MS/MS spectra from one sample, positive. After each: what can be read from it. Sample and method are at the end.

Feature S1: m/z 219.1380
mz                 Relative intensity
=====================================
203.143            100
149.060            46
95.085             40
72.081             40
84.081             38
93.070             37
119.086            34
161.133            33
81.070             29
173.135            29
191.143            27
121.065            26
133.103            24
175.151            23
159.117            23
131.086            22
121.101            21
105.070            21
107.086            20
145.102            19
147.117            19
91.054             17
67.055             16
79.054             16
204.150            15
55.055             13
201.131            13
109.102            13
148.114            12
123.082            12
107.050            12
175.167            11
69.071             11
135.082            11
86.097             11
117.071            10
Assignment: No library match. No formula scored well. Precursor loses CO to 191.143, C2H4O2 to 159.117. Low-mass fragments fit 161.133 C12H17+, 159.117 C12H15+, 147.117 C11H15+, 145.102 C11H13+, 131.086 C10H11+, 123.082 C8H11O+, 119.086 C9H11+, 117.071 C9H9+, 109.102 C8H13+, 107.086 C8H11+, 107.050 C7H7O+, 105.070 C8H9+, 95.085 C7H11+, 93.070 C7H9+, 91.054 C7H7+, 86.097 C5H12N+, 84.081 C5H10N+, 81.070 C6H9+, 79.054 C6H7+, 72.081 C4H10N+, 69.071 C5H9+, 67.055 C5H7+, 55.055 C4H7+. RT 3.1 min.

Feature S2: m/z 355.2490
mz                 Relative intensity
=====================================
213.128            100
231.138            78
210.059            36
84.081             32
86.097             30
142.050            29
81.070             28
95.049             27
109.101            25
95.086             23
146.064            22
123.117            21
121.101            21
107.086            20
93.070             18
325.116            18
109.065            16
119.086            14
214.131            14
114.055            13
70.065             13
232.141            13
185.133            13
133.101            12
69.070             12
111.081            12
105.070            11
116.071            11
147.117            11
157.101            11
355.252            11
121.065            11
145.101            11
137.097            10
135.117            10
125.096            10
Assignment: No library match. No formula scored well. Low-mass fragments fit 147.117 C11H15+, 145.101 C11H13+, 142.050 C6H8NO3+, 135.117 C10H15+, 133.101 C10H13+, 123.117 C9H15+, 119.086 C9H11+, 116.071 C5H10NO2+, 114.055 C5H8NO2+, 109.101 C8H13+, 107.086 C8H11+, 105.070 C8H9+, 95.086 C7H11+, 93.070 C7H9+, 86.097 C5H12N+, 84.081 C5H10N+, 81.070 C6H9+, 70.065 C4H8N+, 69.070 C5H9+. RT 3.1 min.

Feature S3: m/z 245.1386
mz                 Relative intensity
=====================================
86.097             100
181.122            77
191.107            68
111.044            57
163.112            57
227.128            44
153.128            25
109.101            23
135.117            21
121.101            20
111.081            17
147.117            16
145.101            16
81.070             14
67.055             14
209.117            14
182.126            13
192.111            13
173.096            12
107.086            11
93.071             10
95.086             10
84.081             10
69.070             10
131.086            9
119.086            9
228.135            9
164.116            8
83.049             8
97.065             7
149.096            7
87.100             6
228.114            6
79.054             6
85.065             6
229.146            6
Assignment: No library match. Tentative formulas, best first: C13H17N4O+, score 0.19. Precursor loses H2O to 227.128, 2 H2O to 209.117, 3 H2O to 191.107, CH2O2 + H2O to 181.122. Low-mass fragments fit 135.117 C10H15+, 109.101 C8H13+, 107.086 C8H11+, 95.086 C7H11+, 93.071 C7H9+, 86.097 C5H12N+, 84.081 C5H10N+, 81.070 C6H9+, 79.054 C6H7+, 69.070 C5H9+, 67.055 C5H7+. RT 3.1 min.

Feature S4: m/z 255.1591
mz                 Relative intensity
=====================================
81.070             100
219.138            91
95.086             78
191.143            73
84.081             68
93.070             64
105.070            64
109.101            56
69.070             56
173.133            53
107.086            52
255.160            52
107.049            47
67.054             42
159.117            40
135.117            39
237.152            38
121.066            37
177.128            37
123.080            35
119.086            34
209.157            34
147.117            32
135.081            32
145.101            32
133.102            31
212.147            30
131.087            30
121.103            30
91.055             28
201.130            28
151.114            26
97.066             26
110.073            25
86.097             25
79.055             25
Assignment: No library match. No formula scored well. Precursor loses 2 H2O to 219.138, CH2O2 + H2O to 191.143, C6H10O4 to 109.101. Low-mass fragments fit 147.117 C11H15+, 135.117 C10H15+, 133.102 C10H13+, 119.086 C9H11+, 109.101 C8H13+, 107.086 C8H11+, 105.070 C8H9+, 97.066 C6H9O+, 95.086 C7H11+, 93.070 C7H9+, 91.055 C7H7+, 86.097 C5H12N+, 84.081 C5H10N+, 81.070 C6H9+, 79.055 C6H7+, 69.070 C5H9+, 67.054 C5H7+. RT 3.1 min.

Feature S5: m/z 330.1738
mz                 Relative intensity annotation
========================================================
107.086            100                C8H11+
149.133            86                 C11H17+
121.101            82
95.086             71                 C7H11+
205.159            65                 C14H21O+
81.070             54                 C6H9+
109.101            49                 C8H13+
93.070             46                 C7H9+
135.117            45                 C10H15+
277.216            38
123.044            34                 C7H7O2+
147.117            33                 C11H15+
86.096             32                 C5H12N+
67.055             29                 C5H7+
133.101            28                 C10H13+
187.148            27                 C14H19+
147.044            25                 C9H7O2+
177.164            25                 C13H21+
126.022            24                 C2H8NO3S+
145.101            22                 C11H13+
69.070             22                 C5H9+
208.064            21                 C7H14NO4S+
165.055            21                 C9H9O3+
105.070            21                 C8H9+
149.096            20                 C10H13O+
163.112            20                 C11H15O+
121.029            19                 C7H5O2+
173.120            18                 C12H15N+•
119.087            18
84.081             17                 C5H10N+
83.086             17                 C6H11+
161.132            17                 C12H17+
79.054             17                 C6H7+
99.080             16                 C6H11O+
70.065             16                 C4H8N+
313.220            15
Assignment: Tentative composition C16H28NO4S+. A better scan would help confirm this. (p = 0.77). RT 3.1 min.

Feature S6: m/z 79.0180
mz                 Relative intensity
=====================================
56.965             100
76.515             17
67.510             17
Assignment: Tentative composition C5H3O+. Possibly formed in the source. Some main peaks are unassigned, so the spectrum may be mixed. RT 3.1 min.

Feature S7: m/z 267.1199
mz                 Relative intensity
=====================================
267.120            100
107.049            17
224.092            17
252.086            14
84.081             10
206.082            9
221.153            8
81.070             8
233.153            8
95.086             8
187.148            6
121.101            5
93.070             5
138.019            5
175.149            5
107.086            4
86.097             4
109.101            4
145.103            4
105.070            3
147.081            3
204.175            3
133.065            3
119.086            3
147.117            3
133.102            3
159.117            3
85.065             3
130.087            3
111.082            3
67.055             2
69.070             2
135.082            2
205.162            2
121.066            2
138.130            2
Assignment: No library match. No formula scored well. Low-mass fragments fit 111.082 C7H11O+, 109.101 C8H13+, 107.086 C8H11+, 105.070 C8H9+, 95.086 C7H11+, 93.070 C7H9+, 86.097 C5H12N+, 84.081 C5H10N+, 81.070 C6H9+, 69.070 C5H9+, 67.055 C5H7+. RT 3.1 min.

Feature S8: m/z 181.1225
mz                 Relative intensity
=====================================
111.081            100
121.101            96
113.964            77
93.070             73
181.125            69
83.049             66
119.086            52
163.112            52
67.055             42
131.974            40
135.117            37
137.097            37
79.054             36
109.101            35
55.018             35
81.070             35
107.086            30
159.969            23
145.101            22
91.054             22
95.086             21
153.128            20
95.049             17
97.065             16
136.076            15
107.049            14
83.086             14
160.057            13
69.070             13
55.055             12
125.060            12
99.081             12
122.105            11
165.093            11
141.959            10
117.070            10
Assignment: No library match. No formula scored well. Precursor loses H2O to 163.112, CO to 153.128, 2 H2O to 145.101, CH2O2 to 135.117. Low-mass fragments fit 135.117 C10H15+, 119.086 C9H11+, 109.101 C8H13+, 107.086 C8H11+, 95.086 C7H11+, 93.070 C7H9+, 91.054 C7H7+, 83.086 C6H11+, 81.070 C6H9+, 79.054 C6H7+, 69.070 C5H9+, 67.055 C5H7+, 55.055 C4H7+, 55.018 C3H3O+. RT 3.1 min.

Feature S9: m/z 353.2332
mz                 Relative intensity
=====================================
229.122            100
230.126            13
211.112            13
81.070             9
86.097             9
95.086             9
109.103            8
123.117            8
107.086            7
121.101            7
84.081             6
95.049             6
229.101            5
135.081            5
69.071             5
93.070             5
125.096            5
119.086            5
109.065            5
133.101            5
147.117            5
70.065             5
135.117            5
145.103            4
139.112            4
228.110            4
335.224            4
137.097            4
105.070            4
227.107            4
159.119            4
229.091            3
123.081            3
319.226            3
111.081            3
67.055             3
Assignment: Tentative composition C20H33O5+. A better scan would help confirm this. Some main peaks are unassigned, so the spectrum may be mixed. RT 3.1 min.

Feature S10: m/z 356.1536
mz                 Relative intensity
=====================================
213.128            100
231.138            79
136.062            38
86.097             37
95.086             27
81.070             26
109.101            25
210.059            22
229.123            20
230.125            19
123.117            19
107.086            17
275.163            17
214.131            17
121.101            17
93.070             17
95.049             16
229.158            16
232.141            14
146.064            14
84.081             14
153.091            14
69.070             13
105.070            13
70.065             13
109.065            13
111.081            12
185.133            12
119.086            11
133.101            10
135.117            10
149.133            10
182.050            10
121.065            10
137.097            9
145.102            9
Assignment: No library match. No formula scored well. Low-mass fragments fit 149.133 C11H17+, 145.102 C11H13+, 135.117 C10H15+, 133.101 C10H13+, 123.117 C9H15+, 119.086 C9H11+, 109.101 C8H13+, 107.086 C8H11+, 105.070 C8H9+, 95.086 C7H11+, 93.070 C7H9+, 86.097 C5H12N+, 84.081 C5H10N+, 81.070 C6H9+, 70.065 C4H8N+, 69.070 C5H9+. RT 3.2 min.

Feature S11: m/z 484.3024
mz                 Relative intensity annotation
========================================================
484.302            100                C24H42N3O7+ precursor
110.071            53                 C5H8N3+
156.077            46                 C6H10N3O2+
86.097             11                 C5H12N+
438.296            9                  C23H40N3O5+ (loss of CH2O2)
70.065             7                  C4H8N+
466.292            6                  C24H40N3O6+ (loss of H2O)
95.060             5                  C5H7N2+
84.081             5                  C5H10N+
112.087            5                  C5H10N3+
388.285            4
72.081             4                  C4H10N+
439.300            4
116.071            4                  C5H10NO2+
193.123            4                  C12H17O2+
120.081            3                  C8H10N+
211.132            3                  C12H19O3+
81.070             3                  C6H9+
147.117            3                  C11H15+
157.081            3
69.070             3                  C5H9+
81.034             3                  C5H5O+
93.070             3                  C7H9+
107.086            3                  C8H11+
109.101            3                  C8H13+
99.081             3                  C6H11O+
97.101             2                  C7H13+
95.086             2                  C7H11+
95.049             2                  C6H7O+
139.112            2                  C9H15O+
83.086             2                  C6H11+
125.096            2                  C8H13O+
420.288            2                  C23H38N3O4+ (loss of CH2O2 + H2O)
111.074            2
83.060             2                  C4H7N2+
157.101            2
Assignment: Tentative composition C24H42N3O7+. (p = 0.54). RT 3.1 min.

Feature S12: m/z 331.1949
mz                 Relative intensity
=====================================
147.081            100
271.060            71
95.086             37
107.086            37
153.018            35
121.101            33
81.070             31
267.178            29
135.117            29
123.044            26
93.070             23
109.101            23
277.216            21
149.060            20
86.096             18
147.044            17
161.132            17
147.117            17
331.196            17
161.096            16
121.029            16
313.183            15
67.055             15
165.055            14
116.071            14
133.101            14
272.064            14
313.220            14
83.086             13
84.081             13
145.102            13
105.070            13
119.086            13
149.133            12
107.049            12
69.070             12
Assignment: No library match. No formula scored well. Precursor loses H2O to 313.183, CH2O2 + H2O to 267.178. Low-mass fragments fit 161.132 C12H17+, 149.133 C11H17+, 147.117 C11H15+, 145.102 C11H13+, 135.117 C10H15+, 133.101 C10H13+, 119.086 C9H11+, 116.071 C5H10NO2+, 109.101 C8H13+, 107.086 C8H11+, 105.070 C8H9+, 95.086 C7H11+, 93.070 C7H9+, 86.096 C5H12N+, 84.081 C5H10N+, 83.086 C6H11+, 81.070 C6H9+, 69.070 C5H9+, 67.055 C5H7+. RT 3.1 min.

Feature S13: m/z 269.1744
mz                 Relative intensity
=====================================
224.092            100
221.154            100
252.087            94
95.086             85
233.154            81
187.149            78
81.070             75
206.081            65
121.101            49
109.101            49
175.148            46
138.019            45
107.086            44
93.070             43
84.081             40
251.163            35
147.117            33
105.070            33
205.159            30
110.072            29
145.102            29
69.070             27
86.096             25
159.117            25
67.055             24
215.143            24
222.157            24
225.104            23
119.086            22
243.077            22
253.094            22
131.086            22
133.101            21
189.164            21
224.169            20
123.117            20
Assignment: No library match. No formula scored well. Precursor loses H2O to 251.163, 2 H2O to 233.154, 3 H2O to 215.143, CH2O2 + H2O to 205.159. Low-mass fragments fit 147.117 C11H15+, 133.101 C10H13+, 123.117 C9H15+, 119.086 C9H11+, 109.101 C8H13+, 107.086 C8H11+, 105.070 C8H9+, 95.086 C7H11+, 93.070 C7H9+, 86.096 C5H12N+, 84.081 C5H10N+, 81.070 C6H9+, 69.070 C5H9+, 67.055 C5H7+. RT 3.1 min.

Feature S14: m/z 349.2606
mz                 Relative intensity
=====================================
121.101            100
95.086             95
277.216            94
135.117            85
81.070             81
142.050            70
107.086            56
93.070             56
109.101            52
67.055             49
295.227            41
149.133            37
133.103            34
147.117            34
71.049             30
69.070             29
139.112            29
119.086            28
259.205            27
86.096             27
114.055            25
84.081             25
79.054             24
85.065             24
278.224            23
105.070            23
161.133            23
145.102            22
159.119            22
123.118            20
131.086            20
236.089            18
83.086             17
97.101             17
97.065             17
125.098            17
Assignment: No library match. No formula scored well. Low-mass fragments fit 161.133 C12H17+, 149.133 C11H17+, 147.117 C11H15+, 145.102 C11H13+, 142.050 C6H8NO3+, 135.117 C10H15+, 131.086 C10H11+, 119.086 C9H11+, 114.055 C5H8NO2+, 109.101 C8H13+, 107.086 C8H11+, 105.070 C8H9+, 97.101 C7H13+, 95.086 C7H11+, 93.070 C7H9+, 86.096 C5H12N+, 84.081 C5H10N+, 83.086 C6H11+, 81.070 C6H9+, 79.054 C6H7+, 69.070 C5H9+, 67.055 C5H7+. RT 3.1 min.

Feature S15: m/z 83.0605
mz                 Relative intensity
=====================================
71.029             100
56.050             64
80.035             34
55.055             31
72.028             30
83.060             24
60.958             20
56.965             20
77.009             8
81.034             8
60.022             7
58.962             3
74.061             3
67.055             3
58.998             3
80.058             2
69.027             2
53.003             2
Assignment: Composition C4H7N2+; not identified further. A better scan would help confirm this. Some main peaks are unassigned, so the spectrum may be mixed. RT 3.1 min.

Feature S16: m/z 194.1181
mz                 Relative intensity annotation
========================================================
194.118            100                C11H16NO2+ precursor
138.055            41                 C7H8NO2+ (loss of C4H8)
135.044            21                 C8H7O2+ (loss of C3H9N)
146.064            21
135.117            19                 C10H15+ (loss of CHNO2)
93.070             17                 C7H9+
81.070             16                 C6H9+
133.101            13                 C10H13+ (loss of CH3NO2)
106.065            13                 C7H8N+ (loss of C4H8O2)
148.112            13                 C10H14N+ (loss of CH2O2)
82.065             12                 C5H8N+
67.055             11                 C5H7+
121.101            10
107.086            10                 C8H11+ (loss of C3H5NO2)
79.054             10                 C6H7+
177.055            8
94.065             8                  C6H8N+
69.070             8                  C5H9+
149.133            7
95.086             7                  C7H11+ (loss of C4H5NO2)
91.054             6                  C7H7+
177.127            5
58.066             5                  C3H8N+
152.144            4
113.061            4                  C6H9O2+ (loss of C5H7N)
159.117            4
162.091            4                  C10H12NO+ (loss of CH4O)
131.086            4                  C10H11+ (loss of CH5NO2)
95.049             4                  C6H7O+ (loss of C5H9NO)
139.059            4
145.029            4
106.999            4
105.070            4                  C8H9+ (loss of C3H7NO2)
147.119            3
83.049             3                  C5H7O+
110.061            3                  C6H8NO+ (loss of C5H8O)
Assignment: Tentative composition C11H16NO2+. (p = 0.79). RT 3.1 min.

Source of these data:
Organism: Mus musculus
MS platform: Q-Exactive
Preparation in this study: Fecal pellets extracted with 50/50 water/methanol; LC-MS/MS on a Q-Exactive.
Run details: extract: 50/50 water/methanol; medium: high-fat diet; treatment: room air control; material: feces; time: collection 1; dose: 8 weeks; setting: On counter; latitude and longitude as deposited: 32.84 N, 117.26 W; cage: 3; genotype: LDLR knockout
Dataset: Mouse Fecal Metabolites
